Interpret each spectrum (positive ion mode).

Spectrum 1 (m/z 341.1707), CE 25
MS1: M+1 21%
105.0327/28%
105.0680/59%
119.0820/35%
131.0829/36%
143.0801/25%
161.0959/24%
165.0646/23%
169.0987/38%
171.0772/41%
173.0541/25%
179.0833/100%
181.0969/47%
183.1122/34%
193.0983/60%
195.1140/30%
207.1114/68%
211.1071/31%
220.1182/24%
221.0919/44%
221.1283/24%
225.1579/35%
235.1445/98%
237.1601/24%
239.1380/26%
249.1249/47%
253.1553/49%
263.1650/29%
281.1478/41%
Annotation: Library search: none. Formula: undetermined. Mass differences fit C6H10O4 to 195.1140. Small ions: 173.0541 C6H9N2O4+, 143.0801 C6H11N2O2+. Retention time: 8.1 min.

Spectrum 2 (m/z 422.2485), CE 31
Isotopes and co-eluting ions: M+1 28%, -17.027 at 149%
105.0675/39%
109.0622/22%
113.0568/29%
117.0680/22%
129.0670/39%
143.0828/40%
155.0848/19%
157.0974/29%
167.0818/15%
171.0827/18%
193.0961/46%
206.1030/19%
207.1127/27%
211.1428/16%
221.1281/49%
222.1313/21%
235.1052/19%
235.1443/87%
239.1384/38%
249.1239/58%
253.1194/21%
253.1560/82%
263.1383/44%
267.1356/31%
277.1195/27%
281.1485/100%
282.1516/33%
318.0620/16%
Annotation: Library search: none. Formula: undetermined. Small ions: 155.0848 C12H11+, 117.0680 C9H9+. Retention time: 7.9 min.

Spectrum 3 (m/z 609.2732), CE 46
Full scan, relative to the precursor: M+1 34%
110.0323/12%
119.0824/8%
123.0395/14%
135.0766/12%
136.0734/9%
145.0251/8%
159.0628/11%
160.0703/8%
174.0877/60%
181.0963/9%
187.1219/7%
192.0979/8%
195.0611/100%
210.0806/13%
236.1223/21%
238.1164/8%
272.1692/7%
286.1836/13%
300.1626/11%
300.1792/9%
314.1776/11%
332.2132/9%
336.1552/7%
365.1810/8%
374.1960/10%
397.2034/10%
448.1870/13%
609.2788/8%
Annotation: Composition C33H41N2O9+; not identified further. A better scan would help confirm this. Retention time: 8.0 min.

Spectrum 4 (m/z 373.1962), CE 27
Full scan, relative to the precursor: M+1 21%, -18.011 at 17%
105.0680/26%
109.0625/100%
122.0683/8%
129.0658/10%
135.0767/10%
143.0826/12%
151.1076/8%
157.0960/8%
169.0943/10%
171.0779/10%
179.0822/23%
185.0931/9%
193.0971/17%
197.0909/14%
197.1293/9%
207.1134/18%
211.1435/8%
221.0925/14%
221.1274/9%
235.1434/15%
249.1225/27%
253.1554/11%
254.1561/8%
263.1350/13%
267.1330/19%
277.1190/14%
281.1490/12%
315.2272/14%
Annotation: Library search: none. Formula: undetermined. Small ions: 157.0960 C7H13N2O2+. Retention time: 8.0 min.

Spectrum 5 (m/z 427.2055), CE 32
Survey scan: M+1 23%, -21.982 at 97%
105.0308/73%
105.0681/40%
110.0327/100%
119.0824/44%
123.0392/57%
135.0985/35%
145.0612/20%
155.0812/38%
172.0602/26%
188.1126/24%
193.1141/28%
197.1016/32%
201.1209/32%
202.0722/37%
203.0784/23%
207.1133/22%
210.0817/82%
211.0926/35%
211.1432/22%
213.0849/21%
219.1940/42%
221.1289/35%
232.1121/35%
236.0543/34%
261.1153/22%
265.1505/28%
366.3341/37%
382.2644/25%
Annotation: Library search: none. Formula: undetermined. Small ions: 105.0681 C8H9+. Retention time: 8.1 min.

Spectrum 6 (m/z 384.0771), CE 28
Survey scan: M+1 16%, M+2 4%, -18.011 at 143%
107.0697/9% [C4H11O3+]
138.0525/100% [C5H6N4O+•]
139.0554/5%
152.0675/4%
153.0759/5% [C6H9N4O+]
189.1245/9%
200.0336/17% [C11H6NO3+]
Annotation: Ion formula probably C14H18N5O4S2+. This spectrum alone may not be enough to confirm it. Retention time: 8.0 min.

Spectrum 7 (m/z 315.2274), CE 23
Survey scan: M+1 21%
109.0630/100% [C7H9O+]
123.0786/9% [C8H11O+]
157.1003/4% [C12H13+]
159.1145/5%
171.1137/4%
315.2278/12% [C21H31O2+ (precursor)]
Annotation: [M+H]+ of C21H30O2; a weak lead is progesterone, CC(=O)C1CCC2C3CCC4=CC(=O)CCC4(C)C3CCC12C or something close to it. Class: Steroids and steroid derivatives. A better scan would help confirm this. Retention time: 8.0 min.
Chance of each structure for C21H30O2 [M+H]+: progesterone, CC(=O)C1CCC2C3CCC4=CC(=O)CCC4(C)C3CCC12C: 0.43 | CC(=O)C1CCC2C1CCC1(C)C2CCC2=CC(=O)CCC21C: 0.12 | C=C1CCC(O)CC1=CC=C1CCCC2(C)C(C(C)=O)CCC12: 0.08 | CC(C)C12CCC3C(CCC4=CC(=O)CCC43C)C1CCC2=O: 0.04 | CC(=O)C1CCC2C3CCC4=CCC(=O)CC4(C)C3CCC12C: 0.03 | other: 0.30

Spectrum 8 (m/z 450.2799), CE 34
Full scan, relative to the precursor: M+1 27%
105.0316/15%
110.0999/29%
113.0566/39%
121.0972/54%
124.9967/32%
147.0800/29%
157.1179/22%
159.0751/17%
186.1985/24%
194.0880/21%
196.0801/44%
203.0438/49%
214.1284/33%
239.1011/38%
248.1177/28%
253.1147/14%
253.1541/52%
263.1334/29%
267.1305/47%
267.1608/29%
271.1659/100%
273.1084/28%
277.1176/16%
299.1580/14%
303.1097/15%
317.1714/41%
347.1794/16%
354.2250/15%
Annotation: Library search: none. Formula: undetermined. Small ions: 159.0751 C6H11N2O3+. Retention time: 8.0 min.

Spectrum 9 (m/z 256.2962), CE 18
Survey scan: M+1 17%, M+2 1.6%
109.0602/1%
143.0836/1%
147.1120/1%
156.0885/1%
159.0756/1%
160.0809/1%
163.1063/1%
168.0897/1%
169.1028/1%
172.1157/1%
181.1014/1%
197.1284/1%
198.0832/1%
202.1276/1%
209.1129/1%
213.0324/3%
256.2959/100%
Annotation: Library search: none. Formula: undetermined. Retention time: 8.0 min.

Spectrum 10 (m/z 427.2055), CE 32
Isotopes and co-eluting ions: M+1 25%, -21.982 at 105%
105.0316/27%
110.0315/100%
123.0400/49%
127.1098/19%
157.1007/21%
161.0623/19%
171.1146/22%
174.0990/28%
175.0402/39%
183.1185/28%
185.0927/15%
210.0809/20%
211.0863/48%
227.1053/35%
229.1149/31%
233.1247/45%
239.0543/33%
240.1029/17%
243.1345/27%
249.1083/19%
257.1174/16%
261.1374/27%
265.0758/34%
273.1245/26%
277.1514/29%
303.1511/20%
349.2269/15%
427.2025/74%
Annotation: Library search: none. Formula: undetermined. Small ions: 171.1146 C13H15+, 157.1007 C12H13+. Retention time: 7.9 min.

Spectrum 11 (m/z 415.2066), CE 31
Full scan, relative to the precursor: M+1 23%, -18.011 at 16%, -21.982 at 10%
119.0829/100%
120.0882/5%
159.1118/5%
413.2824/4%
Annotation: Ion formula probably C22H32NaO6+. Retention time: 8.1 min.

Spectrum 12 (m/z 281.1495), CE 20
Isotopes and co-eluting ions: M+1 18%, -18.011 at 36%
103.0527/58% [C8H7+]
105.0323/25% [C7H5O+]
105.0676/24%
115.0506/21%
117.0668/19%
119.0832/34%
125.0569/17% [C5H10NaO2+]
129.0696/18% [C10H9+]
133.0981/35%
141.0660/20%
155.0851/21% [C12H11+]
157.0987/21%
169.0983/29%
171.0784/34% [C12H11O+]
179.0840/35% [C14H11+]
181.0973/35%
183.1132/39%
192.0891/24%
193.0976/54%
194.1034/36%
206.1094/22%
207.1139/100%
209.1288/19%
211.1061/18%
221.1280/21%
235.1451/41%
263.1372/17% [C17H20NaO+ loss of H2O]
281.1498/74% [C17H22NaO2+ (precursor)]
Annotation: Ion formula probably C17H22NaO2+. Retention time: 8.0 min.

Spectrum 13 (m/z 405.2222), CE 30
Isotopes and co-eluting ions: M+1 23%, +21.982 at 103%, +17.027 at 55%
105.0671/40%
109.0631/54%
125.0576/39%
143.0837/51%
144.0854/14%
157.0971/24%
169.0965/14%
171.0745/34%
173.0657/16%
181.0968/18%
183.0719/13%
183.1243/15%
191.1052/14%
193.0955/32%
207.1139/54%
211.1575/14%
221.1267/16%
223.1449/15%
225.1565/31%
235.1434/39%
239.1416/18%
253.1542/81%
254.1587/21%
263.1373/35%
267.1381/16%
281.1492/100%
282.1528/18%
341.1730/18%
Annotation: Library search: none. Formula: undetermined. Small ions: 171.0745 C7H11N2O3+, 143.0837 C11H11+. Retention time: 8.1 min.

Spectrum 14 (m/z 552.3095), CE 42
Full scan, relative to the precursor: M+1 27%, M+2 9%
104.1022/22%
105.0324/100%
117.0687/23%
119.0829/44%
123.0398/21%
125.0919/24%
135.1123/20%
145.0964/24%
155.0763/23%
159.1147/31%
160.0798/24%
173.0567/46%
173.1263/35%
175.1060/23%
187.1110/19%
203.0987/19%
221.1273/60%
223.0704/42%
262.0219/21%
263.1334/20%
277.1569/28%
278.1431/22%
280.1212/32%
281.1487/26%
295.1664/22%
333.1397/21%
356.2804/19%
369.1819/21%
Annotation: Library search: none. Formula: undetermined. Small ions: 159.1147 C12H15+, 117.0687 C9H9+. Retention time: 8.0 min.

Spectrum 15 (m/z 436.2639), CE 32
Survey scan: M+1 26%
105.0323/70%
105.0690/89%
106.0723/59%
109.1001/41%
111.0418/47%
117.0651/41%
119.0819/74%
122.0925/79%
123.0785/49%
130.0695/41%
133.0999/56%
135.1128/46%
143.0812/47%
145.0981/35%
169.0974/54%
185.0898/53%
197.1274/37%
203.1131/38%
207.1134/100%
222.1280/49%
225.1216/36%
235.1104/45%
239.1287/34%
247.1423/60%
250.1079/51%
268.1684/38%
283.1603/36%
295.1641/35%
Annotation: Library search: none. Formula: undetermined. Small ions: 133.0999 C10H13+, 117.0651 C4H9N2O2+, 109.1001 C8H13+, 105.0690 C8H9+. Retention time: 7.9 min.

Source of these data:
Source: Homo sapiens
Mass spectrometer: Agilent 6550 QTOF
Method: RPLC positive mode
Clinical group: unexplained infertility
Material: follicular fluid
This injection: sample source: Follicular fluid; fertility status: UI
Study: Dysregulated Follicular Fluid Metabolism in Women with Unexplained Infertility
